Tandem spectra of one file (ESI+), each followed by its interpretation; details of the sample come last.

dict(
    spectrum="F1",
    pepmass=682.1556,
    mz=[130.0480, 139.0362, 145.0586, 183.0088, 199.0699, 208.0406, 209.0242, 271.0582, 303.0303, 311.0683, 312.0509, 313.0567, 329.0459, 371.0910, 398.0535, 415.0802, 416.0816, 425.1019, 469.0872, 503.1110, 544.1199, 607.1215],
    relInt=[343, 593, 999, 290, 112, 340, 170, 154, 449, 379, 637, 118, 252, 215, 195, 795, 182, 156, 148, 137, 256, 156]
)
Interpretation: Precursor loses C2H5NO2 to 607.1215. Retention 189 s.

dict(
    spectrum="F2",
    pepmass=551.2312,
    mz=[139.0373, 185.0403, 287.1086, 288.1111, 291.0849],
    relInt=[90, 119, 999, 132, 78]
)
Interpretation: Best ion formula, uncertain: C22H40NaO14+. (p = 0.70). Retention 104 s.

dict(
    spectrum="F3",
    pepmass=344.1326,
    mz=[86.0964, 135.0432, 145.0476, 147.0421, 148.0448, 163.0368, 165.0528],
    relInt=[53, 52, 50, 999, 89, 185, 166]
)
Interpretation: Fragments: 165.0528 C9H9O3+, 163.0368 C9H7O3+, 147.0421 C9H7O2+, 145.0476 C6H9O4+, 135.0432 C8H7O2+. Tentatively Coumaroyl Hexoside, O=C(C=Cc1ccc(O)cc1)OC1OC(CO)C(O)C(O)C1O or a related isomer (C15H18O8, [M+NH4]+). Likely class: Cinnamic acids and derivatives. (p = 0.56). Retention 118 s.
Ranked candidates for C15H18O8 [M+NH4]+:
Coumaroyl Hexoside, O=C(C=Cc1ccc(O)cc1)OC1OC(CO)C(O)C(O)C1O 0.56
O=C(C=Cc1ccccc1O)OC1OC(CO)C(O)C(O)C1O 0.05
O=C(C=Cc1ccc(O)cc1)OCC1OC(O)C(O)C(O)C1O 0.04
O=C(O)C=Cc1ccc(OC2OC(CO)C(O)C(O)C2O)cc1 0.04
something else 0.31

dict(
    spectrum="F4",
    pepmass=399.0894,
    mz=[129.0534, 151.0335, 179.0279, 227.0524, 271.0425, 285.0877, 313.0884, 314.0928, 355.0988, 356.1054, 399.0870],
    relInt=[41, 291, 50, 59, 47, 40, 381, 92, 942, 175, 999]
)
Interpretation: Tentatively Furaneol 4-(6-malonylglucoside), CC1=C(OC2OC(COC(=O)CC(=O)O)C(O)C(O)C2O)C(=O)C(C)O1 or a related isomer (C15H20O11, [M+Na]+). (p = 0.56). Retention 160 s.
Ranked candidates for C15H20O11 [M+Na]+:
Furaneol 4-(6-malonylglucoside), CC1=C(OC2OC(COC(=O)CC(=O)O)C(O)C(O)C2O)C(=O)C(C)O1 0.56
CC1=C(OC2OC(COC(=O)CC(=O)O)C(O)C(O)C2O)OC(C)C1=O 0.09
something else 0.35

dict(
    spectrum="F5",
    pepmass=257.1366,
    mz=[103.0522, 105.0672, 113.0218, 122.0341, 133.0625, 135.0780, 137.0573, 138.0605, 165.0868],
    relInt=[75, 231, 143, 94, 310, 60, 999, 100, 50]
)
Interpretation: Fragments: 137.0573 C8H9O2+, 133.0625 C9H9O+, 113.0218 C5H5O3+, 105.0672 C8H9+. [M+H]+ of C13H20O5; best candidate, uncertain: 2-[4-(3-Hydroxypropyl)-2-methoxyphenoxy]-1,3-propanediol, COc1cc(CCCO)ccc1OC(CO)CO. (p = 0.61). Retention 185 s.
Ranked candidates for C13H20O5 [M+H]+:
2-[4-(3-Hydroxypropyl)-2-methoxyphenoxy]-1,3-propanediol, COc1cc(CCCO)ccc1OC(CO)CO 0.61
something else 0.39

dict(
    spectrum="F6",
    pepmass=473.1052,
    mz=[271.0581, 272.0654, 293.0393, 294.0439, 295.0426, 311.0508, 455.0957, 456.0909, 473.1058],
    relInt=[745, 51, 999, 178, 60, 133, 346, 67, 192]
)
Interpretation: C21H22NaO11+; most likely C21H22O11 as [M+Na]+. No structure assigned. (p = 0.83). Retention 195 s.

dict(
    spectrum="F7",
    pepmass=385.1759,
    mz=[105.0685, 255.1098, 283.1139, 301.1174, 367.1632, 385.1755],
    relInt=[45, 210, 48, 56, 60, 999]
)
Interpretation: Candidate ion formulas, none certain: C21H25N2O5+ (score 0.73, explains 100%). If right, neutral C21H24N2O5, [M+H]+. Precursor loses H2O to 367.1632. Retention 275 s.

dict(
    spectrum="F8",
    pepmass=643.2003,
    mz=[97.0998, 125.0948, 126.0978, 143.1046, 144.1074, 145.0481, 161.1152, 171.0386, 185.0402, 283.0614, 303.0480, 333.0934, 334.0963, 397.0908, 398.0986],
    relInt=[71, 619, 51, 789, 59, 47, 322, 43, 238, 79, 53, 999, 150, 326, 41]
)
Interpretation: The ion is C30H36NaO14+. A better scan would help confirm this. (p = 0.98). Retention 228 s.

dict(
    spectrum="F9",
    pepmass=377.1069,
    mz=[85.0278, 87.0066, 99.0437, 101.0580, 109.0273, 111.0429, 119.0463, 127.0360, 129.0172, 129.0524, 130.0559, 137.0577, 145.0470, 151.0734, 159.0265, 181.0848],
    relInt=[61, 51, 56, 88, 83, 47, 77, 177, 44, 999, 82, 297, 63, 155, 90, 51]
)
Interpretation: Tentatively Furaneol 4-(6-malonylglucoside), CC1=C(OC2OC(COC(=O)CC(=O)O)C(O)C(O)C2O)C(=O)C(C)O1 or a related isomer (C15H20O11, [M+H]+). (p = 0.52). Retention 160 s.
Ranked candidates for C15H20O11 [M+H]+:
Furaneol 4-(6-malonylglucoside), CC1=C(OC2OC(COC(=O)CC(=O)O)C(O)C(O)C2O)C(=O)C(C)O1 0.52
CC1=C(OC2OC(COC(=O)CC(=O)O)C(O)C(O)C2O)OC(C)C1=O 0.05
something else 0.43

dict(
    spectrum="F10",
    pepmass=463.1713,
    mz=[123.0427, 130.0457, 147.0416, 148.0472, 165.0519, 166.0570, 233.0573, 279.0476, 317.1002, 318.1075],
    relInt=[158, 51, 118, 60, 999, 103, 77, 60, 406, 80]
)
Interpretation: C22H27N2O9+; most likely C22H26N2O9 as [M+H]+. No structure assigned. A better scan would help confirm this. (p = 0.85). Retention 175 s.

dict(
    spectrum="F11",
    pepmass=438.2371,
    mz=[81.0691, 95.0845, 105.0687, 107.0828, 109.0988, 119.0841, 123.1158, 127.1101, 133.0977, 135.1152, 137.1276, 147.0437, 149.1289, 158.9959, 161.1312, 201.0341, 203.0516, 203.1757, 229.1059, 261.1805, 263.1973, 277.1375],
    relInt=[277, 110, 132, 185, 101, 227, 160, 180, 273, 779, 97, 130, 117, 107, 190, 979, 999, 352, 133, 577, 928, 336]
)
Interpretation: Best ion formula, uncertain: C25H32N3O4+. A better scan would help confirm this. (p = 0.70). Retention 257 s.

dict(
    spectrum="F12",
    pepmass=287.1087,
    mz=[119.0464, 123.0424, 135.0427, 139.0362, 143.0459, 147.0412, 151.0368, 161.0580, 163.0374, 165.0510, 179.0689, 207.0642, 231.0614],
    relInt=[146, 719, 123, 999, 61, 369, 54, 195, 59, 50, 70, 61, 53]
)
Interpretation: Candidate ion formulas, none certain: C11H20NaO7+ (score 0.41, explains 100%); C13H19O7+ (score 0.12, explains 95%). Retention 101 s.

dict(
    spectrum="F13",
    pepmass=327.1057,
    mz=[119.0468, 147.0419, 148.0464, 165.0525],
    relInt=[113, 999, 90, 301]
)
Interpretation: Likely Coumaroyl Hexoside, O=C(C=Cc1ccc(O)cc1)OC1OC(CO)C(O)C(O)C1O or a close isomer (C15H18O8, [M+H]+). Likely class: Cinnamic acids and derivatives. (p = 0.80). Retention 129 s.
Ranked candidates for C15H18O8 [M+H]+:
Coumaroyl Hexoside, O=C(C=Cc1ccc(O)cc1)OC1OC(CO)C(O)C(O)C1O 0.16
O=C(O)C=Cc1ccc(OC2OC(CO)C(O)C(O)C2O)cc1 0.07
O=C(C=Cc1ccccc1O)OC1OC(CO)C(O)C(O)C1O 0.04
O=C(C=Cc1ccc(O)cc1)OCC1OC(O)C(O)C(O)C1O 0.03
O=c1ccc2c(o1)CC(OC1OC(CO)C(O)C(O)C1O)C=C2 0.03
something else 0.67

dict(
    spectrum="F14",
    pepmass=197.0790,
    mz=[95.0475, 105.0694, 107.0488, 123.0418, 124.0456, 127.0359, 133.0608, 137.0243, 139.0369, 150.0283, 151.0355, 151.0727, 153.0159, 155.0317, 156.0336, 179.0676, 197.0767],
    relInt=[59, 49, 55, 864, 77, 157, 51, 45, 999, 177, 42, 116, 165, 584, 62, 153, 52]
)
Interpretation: [M+H]+ of C10H12O4; best candidate, uncertain: 1-(2,4,6-trihydroxyphenyl)butan-1-one, CCCC(=O)c1c(O)cc(O)cc1O. (p = 0.53). Retention 233 s.
Ranked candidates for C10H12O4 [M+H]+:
1-(2,4,6-trihydroxyphenyl)butan-1-one, CCCC(=O)c1c(O)cc(O)cc1O 0.53
2',4',5'-Trihydroxybutyrophenone, CCCC(=O)c1cc(O)c(O)cc1O 0.17
1-(2,3,5-trihydroxyphenyl)butan-1-one, CCCC(=O)c1cc(O)cc(O)c1O 0.03
1-(2,3,4-trihydroxyphenyl)butan-1-one, CCCC(=O)c1ccc(O)c(O)c1O 0.03
something else 0.24

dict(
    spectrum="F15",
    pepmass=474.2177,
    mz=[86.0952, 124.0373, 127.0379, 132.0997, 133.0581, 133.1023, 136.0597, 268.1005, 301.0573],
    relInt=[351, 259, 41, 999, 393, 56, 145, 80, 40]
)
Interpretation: C19H32N5O9+; most likely C19H31N5O9 as [M+H]+. No structure assigned. A better scan would help confirm this. (p = 0.85). Retention 24 s.
Ranked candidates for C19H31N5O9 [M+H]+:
CC(C)C(N)C(=O)NC(CC(=O)O)C(=O)NCC(=O)N1CCCC1C(=O)NC(CO)C(=O)O (in silico) 0.14
something else 0.86

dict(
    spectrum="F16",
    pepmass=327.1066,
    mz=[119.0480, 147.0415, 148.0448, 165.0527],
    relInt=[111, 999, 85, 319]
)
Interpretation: Main product ions: 165.0527 C9H9O3+, 147.0415 C9H7O2+, 119.0480 C8H7O+. Likely Coumaroyl Hexoside, O=C(C=Cc1ccc(O)cc1)OC1OC(CO)C(O)C(O)C1O or a close isomer (C15H18O8, [M+H]+). (p = 0.80). Retention 134 s.
Ranked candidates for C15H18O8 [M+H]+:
Coumaroyl Hexoside, O=C(C=Cc1ccc(O)cc1)OC1OC(CO)C(O)C(O)C1O 0.16
O=C(O)C=Cc1ccc(OC2OC(CO)C(O)C(O)C2O)cc1 0.07
O=C(C=Cc1ccccc1O)OC1OC(CO)C(O)C(O)C1O 0.04
O=C(C=Cc1ccc(O)cc1)OCC1OC(O)C(O)C(O)C1O 0.03
O=c1ccc2c(o1)CC(OC1OC(CO)C(O)C(O)C1O)C=C2 0.03
something else 0.67

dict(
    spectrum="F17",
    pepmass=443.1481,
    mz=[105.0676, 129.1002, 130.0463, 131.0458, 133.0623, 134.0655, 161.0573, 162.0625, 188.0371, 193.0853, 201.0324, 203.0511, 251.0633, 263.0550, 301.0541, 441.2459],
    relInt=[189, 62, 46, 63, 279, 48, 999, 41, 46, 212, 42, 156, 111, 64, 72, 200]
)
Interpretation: Fragment formulas: 251.0633 C11H11N2O5+, 161.0573 C10H9O2+, 133.0623 C9H9O+, 105.0676 C8H9+. C19H27N2O8S+; most likely C19H26N2O8S as [M+H]+. No structure assigned. (p = 0.84). Retention 221 s.
Ranked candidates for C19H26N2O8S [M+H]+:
N-gamma-glutamyl-S-sinapyl-cysteine, COc1cc(C=CCSCC(NC(=O)CCC(N)C(=O)O)C(=O)O)cc(OC)c1O 0.27
something else 0.73

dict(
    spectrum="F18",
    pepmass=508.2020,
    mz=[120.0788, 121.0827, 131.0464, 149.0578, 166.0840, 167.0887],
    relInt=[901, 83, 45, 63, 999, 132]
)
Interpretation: Best ion formula, uncertain: C21H34NO13+. Another ion of the same compound would help confirm this. (p = 0.81). Retention 31 s.

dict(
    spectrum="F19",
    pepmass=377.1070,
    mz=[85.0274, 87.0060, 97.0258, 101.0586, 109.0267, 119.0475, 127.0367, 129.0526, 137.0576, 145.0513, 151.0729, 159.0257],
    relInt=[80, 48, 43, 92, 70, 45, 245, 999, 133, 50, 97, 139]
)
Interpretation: Tentatively Furaneol 4-(6-malonylglucoside), CC1=C(OC2OC(COC(=O)CC(=O)O)C(O)C(O)C2O)C(=O)C(C)O1 or a related isomer (C15H20O11, [M+H]+). (p = 0.53). Retention 155 s.
Ranked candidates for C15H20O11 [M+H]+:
Furaneol 4-(6-malonylglucoside), CC1=C(OC2OC(COC(=O)CC(=O)O)C(O)C(O)C2O)C(=O)C(C)O1 0.53
CC1=C(OC2OC(COC(=O)CC(=O)O)C(O)C(O)C2O)OC(C)C1=O 0.05
something else 0.42

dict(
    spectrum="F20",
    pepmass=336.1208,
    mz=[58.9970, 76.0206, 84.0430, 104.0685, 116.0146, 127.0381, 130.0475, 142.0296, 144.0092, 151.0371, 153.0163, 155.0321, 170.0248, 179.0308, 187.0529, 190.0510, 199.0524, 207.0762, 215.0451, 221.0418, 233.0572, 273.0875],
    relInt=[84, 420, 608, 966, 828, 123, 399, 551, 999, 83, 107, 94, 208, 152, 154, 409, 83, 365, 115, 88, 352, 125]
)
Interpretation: Likely Glutathione ethyl ester, CCOC(=O)CNC(=O)C(CS)NC(=O)CCC(N)C(=O)O or a close isomer (C12H21N3O6S, [M+H]+). (p = 0.77). Retention 39 s.
Ranked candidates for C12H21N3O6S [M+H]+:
Glutathione ethyl ester, CCOC(=O)CNC(=O)C(CS)NC(=O)CCC(N)C(=O)O 0.77
something else 0.23

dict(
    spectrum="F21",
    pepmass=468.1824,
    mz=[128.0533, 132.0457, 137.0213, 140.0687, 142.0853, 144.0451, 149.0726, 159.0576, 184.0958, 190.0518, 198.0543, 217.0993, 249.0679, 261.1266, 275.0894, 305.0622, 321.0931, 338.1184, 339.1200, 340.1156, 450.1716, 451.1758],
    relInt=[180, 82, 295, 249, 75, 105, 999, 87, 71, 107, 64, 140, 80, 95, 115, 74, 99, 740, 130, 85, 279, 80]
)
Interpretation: C18H34N3O7S2+; most likely C18H33N3O7S2 as [M+H]+. No structure assigned. Likely class: Carboxylic acids and derivatives. (p = 0.74). Retention 186 s.

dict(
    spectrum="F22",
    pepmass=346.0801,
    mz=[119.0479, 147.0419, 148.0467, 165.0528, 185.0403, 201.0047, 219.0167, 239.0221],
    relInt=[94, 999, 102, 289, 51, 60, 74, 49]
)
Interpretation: Unassigned. Retention 126 s.

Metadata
Source given for the study: food metagenome
Instrument: maXis
Extract: ethanol
Method: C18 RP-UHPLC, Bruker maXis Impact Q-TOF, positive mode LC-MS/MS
Material: food and beverage
Data set: Global Foodomics dataset 3500
Accession: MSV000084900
